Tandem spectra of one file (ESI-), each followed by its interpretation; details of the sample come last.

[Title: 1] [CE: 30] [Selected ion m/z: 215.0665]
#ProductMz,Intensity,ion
56.0521,74,C3H6N-
57.0329,150,C3H5O-
59.0153,495,C2H3O2-
74.0256,895,C2H4NO2-
84.0457,999,C4H6NO-
87.0133,970,
100.0397,941,C4H6NO2-
128.0331,897,
ID: Best ion formula, uncertain: C8H11N2O5-. RT = 4.7 min

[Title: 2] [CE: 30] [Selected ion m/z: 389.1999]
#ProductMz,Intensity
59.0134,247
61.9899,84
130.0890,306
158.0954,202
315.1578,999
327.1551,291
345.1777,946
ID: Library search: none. Formula: undetermined. Low-mass fragments fit 130.0890 C6H12NO2-, 59.0134 C2H3O2-. RT = 4.7 min

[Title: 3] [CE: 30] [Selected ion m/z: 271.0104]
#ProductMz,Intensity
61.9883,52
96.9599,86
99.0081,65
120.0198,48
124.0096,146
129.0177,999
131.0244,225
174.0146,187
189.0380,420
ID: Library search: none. Ranked ion formulas (unconfirmed): C8H7N4O5S-, score 0.09. RT = 4.8 min

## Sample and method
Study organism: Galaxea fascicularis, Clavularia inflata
MS platform: ABI Sciex 6600 TripleTOF
Preparation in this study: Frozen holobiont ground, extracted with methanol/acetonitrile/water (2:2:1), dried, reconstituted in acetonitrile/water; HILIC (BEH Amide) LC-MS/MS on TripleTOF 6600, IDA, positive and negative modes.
Material: whole coral holobiont
Method: HILIC, negative mode
Time: 72 h
Treatment: control (27 °C)
Dataset: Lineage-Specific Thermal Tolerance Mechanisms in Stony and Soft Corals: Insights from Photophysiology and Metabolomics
